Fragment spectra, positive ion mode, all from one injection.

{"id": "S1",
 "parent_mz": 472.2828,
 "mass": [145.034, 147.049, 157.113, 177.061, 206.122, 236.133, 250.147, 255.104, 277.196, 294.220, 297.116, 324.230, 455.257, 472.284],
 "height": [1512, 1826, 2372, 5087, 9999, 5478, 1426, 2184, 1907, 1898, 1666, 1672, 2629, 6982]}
Ion formula probably C26H38N3O5+. A better scan would help confirm this. Retention time: 216 s.

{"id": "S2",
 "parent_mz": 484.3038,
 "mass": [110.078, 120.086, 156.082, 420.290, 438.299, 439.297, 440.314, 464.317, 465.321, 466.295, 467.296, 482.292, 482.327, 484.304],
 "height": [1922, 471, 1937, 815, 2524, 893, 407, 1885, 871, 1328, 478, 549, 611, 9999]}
Neutral losses: H2O to 466.295, CO2 to 440.314, CH2O2 to 438.299, CH2O2 + H2O to 420.290. Small ions: 156.082 C11H10N+. Retention time: 242 s.

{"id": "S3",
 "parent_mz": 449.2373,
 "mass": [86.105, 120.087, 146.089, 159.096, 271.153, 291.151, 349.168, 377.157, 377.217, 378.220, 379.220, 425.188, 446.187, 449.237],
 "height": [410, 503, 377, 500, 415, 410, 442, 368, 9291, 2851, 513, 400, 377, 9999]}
Ion formula probably C26H30FN4O2+. Retention time: 231 s.
Peaks: m/z 449.237 precursor | m/z 377.217 C23H26FN4+ loss of C3H4O2 | m/z 349.168 C20H21N4O2+ | m/z 271.153 C18H20FO+

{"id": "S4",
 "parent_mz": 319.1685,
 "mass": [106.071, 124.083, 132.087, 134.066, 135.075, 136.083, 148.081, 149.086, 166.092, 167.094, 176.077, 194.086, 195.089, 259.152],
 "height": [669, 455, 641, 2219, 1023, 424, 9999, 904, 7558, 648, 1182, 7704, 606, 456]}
Composition C17H23N2O4+; not identified further. A better scan would help confirm this. Much of the strong signal is not assigned to this ion. Retention time: 242 s.

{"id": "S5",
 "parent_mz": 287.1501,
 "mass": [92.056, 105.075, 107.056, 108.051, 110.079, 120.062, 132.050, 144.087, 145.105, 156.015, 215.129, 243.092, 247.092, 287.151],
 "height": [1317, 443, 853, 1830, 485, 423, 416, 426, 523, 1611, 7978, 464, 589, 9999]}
C12H24NaO6+; most likely C12H24O6 as [M+Na]+. No structure assigned. Class: Carboxylic acids and derivatives. A better scan would help confirm this. Retention time: 212 s.
Peaks: m/z 287.151 precursor | m/z 215.129 C11H19O4+ loss of CH5NaO2
Candidates for C12H24O6 [M+Na]+, with the chance of each: 3-[2-[2-(2-propoxyethoxy)ethoxy]ethoxy]propanoic acid, CCCOCCOCCOCCOCCC(=O)O (0.39) | none of these (0.61)

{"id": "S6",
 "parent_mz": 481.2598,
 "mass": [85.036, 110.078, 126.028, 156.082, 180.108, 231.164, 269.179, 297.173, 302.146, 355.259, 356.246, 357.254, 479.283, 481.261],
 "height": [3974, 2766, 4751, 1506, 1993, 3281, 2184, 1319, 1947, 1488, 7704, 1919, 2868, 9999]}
C21H41N2O8S+; most likely C21H40N2O8S as [M+H]+. No structure assigned. Class: Fatty Acyls. A better scan would help confirm this. Retention time: 231 s.
Peaks: m/z 481.261 precursor | m/z 356.246 C19H34NO5+ | m/z 355.259 C19H35N2O4+ | m/z 302.146 C14H24NO4S+ | m/z 180.108 C7H18NO2S+ | m/z 156.082 C11H10N+
Candidates for C21H40N2O8S [M+H]+, with the chance of each: C[N+](C)(C)CC(CC(=O)[O-])OC(=O)CCCCCCCCCCC(=O)NCCS(=O)(=O)O (in silico) (0.18) | none of these (0.82)

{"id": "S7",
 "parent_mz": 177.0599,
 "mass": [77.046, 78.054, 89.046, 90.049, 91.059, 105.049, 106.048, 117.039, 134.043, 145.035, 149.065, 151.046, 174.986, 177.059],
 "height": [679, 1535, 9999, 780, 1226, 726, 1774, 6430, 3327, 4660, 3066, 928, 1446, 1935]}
Ion formula probably C7H13O3S+. A better scan would help confirm this. Much of the strong signal is not assigned to this ion. Retention time: 209 s.

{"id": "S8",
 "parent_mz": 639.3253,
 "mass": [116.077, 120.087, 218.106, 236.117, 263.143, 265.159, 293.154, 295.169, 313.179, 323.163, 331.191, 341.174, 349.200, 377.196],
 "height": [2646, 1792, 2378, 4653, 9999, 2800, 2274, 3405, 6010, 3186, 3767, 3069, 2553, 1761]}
Ion formula probably C30H47N4O11+. Retention time: 216 s.
Candidates for C30H46N4O11 [M+H]+, with the chance of each: CC(C)CC(NC(=O)C(NCC(=O)C(O)C(O)C(O)CO)C(C)O)C(=O)NC(Cc1ccccc1)C(=O)N1CCCC1C(=O)O (in silico) (0.14) | none of these (0.86)

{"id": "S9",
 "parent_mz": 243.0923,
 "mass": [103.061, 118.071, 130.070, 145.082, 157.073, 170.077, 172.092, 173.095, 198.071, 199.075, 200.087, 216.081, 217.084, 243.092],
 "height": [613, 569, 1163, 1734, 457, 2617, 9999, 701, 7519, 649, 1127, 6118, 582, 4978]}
Ion formula probably C17H11N2+. May be an in-source fragment. Much of the strong signal is not assigned to this ion. Retention time: 227 s.

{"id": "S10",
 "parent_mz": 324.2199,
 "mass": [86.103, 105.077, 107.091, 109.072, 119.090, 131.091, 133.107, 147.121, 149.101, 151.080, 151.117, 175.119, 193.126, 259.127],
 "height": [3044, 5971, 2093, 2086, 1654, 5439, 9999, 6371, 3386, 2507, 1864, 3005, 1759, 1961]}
Ion formula probably C18H30NO4+. Much of the strong signal is not assigned to this ion. Retention time: 233 s.

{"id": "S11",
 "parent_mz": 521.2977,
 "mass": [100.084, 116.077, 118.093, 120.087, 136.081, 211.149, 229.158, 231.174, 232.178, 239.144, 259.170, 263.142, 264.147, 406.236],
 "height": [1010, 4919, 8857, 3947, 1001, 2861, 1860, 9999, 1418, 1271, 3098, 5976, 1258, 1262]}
Ion formula probably C26H41N4O7+. Retention time: 223 s.
Peaks: m/z 406.236 C21H32N3O5+ | m/z 259.170 C17H23O2+ | m/z 239.144 C17H19O+ | m/z 211.149 C16H19+

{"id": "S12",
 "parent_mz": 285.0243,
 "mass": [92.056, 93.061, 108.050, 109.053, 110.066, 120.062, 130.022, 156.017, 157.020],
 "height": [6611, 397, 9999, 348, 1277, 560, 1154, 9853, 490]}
Ion formula probably C10H10ClN4O2S+. A better scan would help confirm this. Much of the strong signal is not assigned to this ion. Retention time: 203 s.

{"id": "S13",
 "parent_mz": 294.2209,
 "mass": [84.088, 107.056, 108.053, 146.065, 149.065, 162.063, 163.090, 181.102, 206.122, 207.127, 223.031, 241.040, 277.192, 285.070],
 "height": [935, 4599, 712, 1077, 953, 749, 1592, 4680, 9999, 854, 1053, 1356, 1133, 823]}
Ion formula probably C16H28N3O2+. Much of the strong signal is not assigned to this ion. Retention time: 203 s.

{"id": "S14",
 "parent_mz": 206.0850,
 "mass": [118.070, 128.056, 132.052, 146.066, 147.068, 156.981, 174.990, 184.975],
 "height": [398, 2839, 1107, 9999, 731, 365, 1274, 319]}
Ion formula probably C11H12NO3+. Much of the strong signal is not assigned to this ion. Retention time: 225 s.

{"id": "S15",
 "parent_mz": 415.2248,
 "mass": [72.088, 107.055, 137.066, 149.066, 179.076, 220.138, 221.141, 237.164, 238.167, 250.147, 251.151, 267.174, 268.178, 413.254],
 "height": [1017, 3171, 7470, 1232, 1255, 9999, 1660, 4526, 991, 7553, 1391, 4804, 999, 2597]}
Ion formula probably C23H31N2O5+. A better scan would help confirm this. Much of the strong signal is not assigned to this ion. Retention time: 232 s.

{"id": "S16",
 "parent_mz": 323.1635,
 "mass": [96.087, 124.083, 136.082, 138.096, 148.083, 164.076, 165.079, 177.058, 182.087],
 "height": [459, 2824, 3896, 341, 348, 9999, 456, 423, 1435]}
Ion formula probably C16H23N2O5+. Much of the strong signal is not assigned to this ion. Retention time: 208 s.

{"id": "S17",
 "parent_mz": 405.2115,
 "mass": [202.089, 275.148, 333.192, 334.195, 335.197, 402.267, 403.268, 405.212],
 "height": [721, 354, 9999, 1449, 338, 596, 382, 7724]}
C17H34NaO9+; most likely C17H34O9 as [M+Na]+. No structure assigned. Retention time: 224 s.
Candidates for C17H34O9 [M+Na]+, with the chance of each: CCOCCOCCOCCOCCOCCOCCOCCC(=O)O (0.24) | none of these (0.76)

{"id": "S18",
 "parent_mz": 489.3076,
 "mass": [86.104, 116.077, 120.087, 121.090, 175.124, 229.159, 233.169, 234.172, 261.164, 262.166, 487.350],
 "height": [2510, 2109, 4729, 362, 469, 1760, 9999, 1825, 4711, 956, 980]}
C26H41N4O5+; most likely C26H40N4O5 as [M+H]+. No structure assigned. Much of the strong signal is not assigned to this ion. Retention time: 244 s.

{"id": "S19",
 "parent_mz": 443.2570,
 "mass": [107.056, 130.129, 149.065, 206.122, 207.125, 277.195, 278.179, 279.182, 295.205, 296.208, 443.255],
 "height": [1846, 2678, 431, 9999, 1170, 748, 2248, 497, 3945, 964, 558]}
Ion formula probably C25H35N2O5+. A better scan would help confirm this. Much of the strong signal is not assigned to this ion. Retention time: 232 s.

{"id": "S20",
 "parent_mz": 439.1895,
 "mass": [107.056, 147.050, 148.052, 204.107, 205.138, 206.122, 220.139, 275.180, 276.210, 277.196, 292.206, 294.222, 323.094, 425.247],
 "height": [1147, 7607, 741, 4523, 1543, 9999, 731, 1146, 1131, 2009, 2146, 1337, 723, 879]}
Ion formula probably C24H27N2O6+. A better scan would help confirm this. Much of the strong signal is not assigned to this ion. Retention time: 214 s.

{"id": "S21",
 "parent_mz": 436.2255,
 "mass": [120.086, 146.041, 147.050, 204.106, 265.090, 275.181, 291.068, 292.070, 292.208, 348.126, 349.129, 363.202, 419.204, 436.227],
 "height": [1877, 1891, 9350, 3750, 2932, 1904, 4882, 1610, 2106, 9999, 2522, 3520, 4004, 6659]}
Ion formula probably C25H30N3O4+. A better scan would help confirm this. Retention time: 219 s.

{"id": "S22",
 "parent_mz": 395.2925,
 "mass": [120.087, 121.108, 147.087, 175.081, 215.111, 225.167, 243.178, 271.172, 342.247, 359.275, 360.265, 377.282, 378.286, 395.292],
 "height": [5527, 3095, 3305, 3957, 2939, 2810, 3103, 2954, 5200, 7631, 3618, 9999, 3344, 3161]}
C22H39N2O4+; most likely C22H38N2O4 as [M+H]+. No structure assigned. Much of the strong signal is not assigned to this ion. Retention time: 238 s.

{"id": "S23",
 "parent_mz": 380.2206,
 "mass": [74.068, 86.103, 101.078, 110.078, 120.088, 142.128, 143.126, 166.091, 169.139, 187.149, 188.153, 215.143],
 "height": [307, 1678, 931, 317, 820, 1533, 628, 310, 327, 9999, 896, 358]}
C19H30N3O5+; most likely C19H29N3O5 as [M+H]+. No structure assigned. Class: Polypeptides. Retention time: 206 s.
Peaks: m/z 187.149 C14H19+
Candidates for C19H29N3O5 [M+H]+, with the chance of each: Thr-Leu-Phe, CC(C)CC(NC(=O)C(N)C(C)O)C(=O)NC(Cc1ccccc1)C(=O)O (0.12) | Thr-Ile-Phe, CCC(C)C(NC(=O)C(N)C(C)O)C(=O)NC(Cc1ccccc1)C(=O)O (0.11) | none of these (0.77)

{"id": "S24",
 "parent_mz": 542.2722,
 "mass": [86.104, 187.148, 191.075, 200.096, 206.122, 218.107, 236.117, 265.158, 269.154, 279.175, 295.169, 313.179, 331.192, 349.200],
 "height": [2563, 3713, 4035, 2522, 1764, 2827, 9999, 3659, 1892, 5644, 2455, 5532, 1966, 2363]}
C25H40N3O10+; most likely C25H39N3O10 as [M+H]+. No structure assigned. Retention time: 206 s.
Peaks: m/z 331.192 C20H27O4+ | m/z 313.179 C15H25N2O5+ | m/z 265.158 C14H21N2O3+ | m/z 187.148 C14H19+
Candidates for C25H39N3O10 [M+H]+, with the chance of each: CC(C)CC(NC(=O)C(NCC(=O)C(O)C(O)C(O)CO)C(C)O)C(=O)NC(Cc1ccccc1)C(=O)O (in silico) (0.11) | CCC(C)C(NC(=O)C(NCC(=O)C(O)C(O)C(O)CO)C(C)O)C(=O)NC(Cc1ccccc1)C(=O)O (in silico) (0.07) | none of these (0.82)

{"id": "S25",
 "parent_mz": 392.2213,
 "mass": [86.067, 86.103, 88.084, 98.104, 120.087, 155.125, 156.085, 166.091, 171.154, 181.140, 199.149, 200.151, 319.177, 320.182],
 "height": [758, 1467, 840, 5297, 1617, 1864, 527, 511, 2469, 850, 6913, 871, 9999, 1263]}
Ion formula probably C20H30N3O5+. A better scan would help confirm this. Retention time: 208 s.
Peaks: m/z 199.149 C15H19+
Candidates for C20H29N3O5 [M+H]+, with the chance of each: Tyr-Pro-Ile, CCC(C)C(NC(=O)C1CCCN1C(=O)C(N)Cc1ccc(O)cc1)C(=O)O (0.10) | Tyr-Pro-Leu, CC(C)CC(NC(=O)C1CCCN1C(=O)C(N)Cc1ccc(O)cc1)C(=O)O (0.04) | Tyr-Ile-Pro, CCC(C)C(NC(=O)C(N)Cc1ccc(O)cc1)C(=O)N1CCCC1C(=O)O (0.03) | none of these (0.83)

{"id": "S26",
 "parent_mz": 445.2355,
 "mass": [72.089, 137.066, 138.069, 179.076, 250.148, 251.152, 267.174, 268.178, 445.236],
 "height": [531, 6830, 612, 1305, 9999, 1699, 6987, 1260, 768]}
Tentatively JBIR-94, COc1cc(CCC(=O)NCCCCNC(=O)CCc2ccc(O)c(OC)c2)ccc1O (C24H32N2O6, [M+H]+). Class: Phenols. Retention time: 236 s.
Candidates for C24H32N2O6 [M+H]+, with the chance of each: JBIR-94, COc1cc(CCC(=O)NCCCCNC(=O)CCc2ccc(O)c(OC)c2)ccc1O (0.68) | none of these (0.32)

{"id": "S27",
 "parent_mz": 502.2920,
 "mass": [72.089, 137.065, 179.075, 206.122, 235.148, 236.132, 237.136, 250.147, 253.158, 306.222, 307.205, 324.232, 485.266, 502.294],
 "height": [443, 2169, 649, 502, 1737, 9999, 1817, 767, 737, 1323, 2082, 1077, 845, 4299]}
Ion formula probably C27H40N3O6+. Retention time: 212 s.
Peaks: m/z 485.266 C27H37N2O6+ loss of NH3 | m/z 307.205 C17H27N2O3+ | m/z 250.147 C14H20NO3+
Candidates for C27H39N3O6 [M+H]+, with the chance of each: COc1cc(CCC(=O)NCCCN(CCCCN)C(=O)CCc2ccc(O)c(OC)c2)ccc1O (in silico) (0.09) | COc1cc(CCC(=O)NCCCCNCCCNC(=O)CCc2ccc(O)c(OC)c2)ccc1O (in silico) (0.04) | none of these (0.87)

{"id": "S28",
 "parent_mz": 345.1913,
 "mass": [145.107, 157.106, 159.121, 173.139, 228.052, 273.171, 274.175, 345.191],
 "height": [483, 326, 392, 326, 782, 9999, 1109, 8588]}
Ion formula probably C21H29O2S+. A better scan would help confirm this. Retention time: 238 s.
Peaks: m/z 345.191 precursor | m/z 273.171 C18H25S+ loss of C3H4O2 | m/z 145.107 C8H17S+
Candidates for C21H28O2S [M+H]+, with the chance of each: CC(=O)C1CCC2C3CC4SCC5(CCC(=O)C=C45)C3CCC12C (0.25) | CC(=O)C1CCC2C3CC4=C5CC(=O)CCC5(CS4)C3CCC12C (0.05) | none of these (0.70)

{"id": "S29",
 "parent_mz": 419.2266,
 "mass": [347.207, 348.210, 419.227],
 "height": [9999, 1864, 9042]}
C18H36NaO9+; most likely C18H36O9 as [M+Na]+. No structure assigned. Class: Carboxylic acids and derivatives. Retention time: 239 s.
Candidates for C18H36O9 [M+Na]+, with the chance of each: CCCOCCOCCOCCOCCOCCOCCOCCC(=O)O (0.06) | O=C(O)CCOCCCOCCCOCCCOCCCOCC(O)CO (in silico) (0.04) | CC(C)OCCOCCOCCOCCOCCOCCOCCC(=O)O (0.04) | COCCOCCOCCOCCOCCCOCCCOCCC(=O)O (in silico) (0.03) | none of these (0.83)

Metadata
Organism or sample type: Mus musculus
Instrument: impact
Sample: infection phase: post; latitude and longitude as deposited: 32.84 N, 117.26 W; extract: 50% methanol; method: LC-MS C18 positive ESI, maXis Impact; time: day 7 post-infection; material: feces; treatment: Trypanosoma cruzi infection (CL+Luc); health: Chagas disease (infected)
Repository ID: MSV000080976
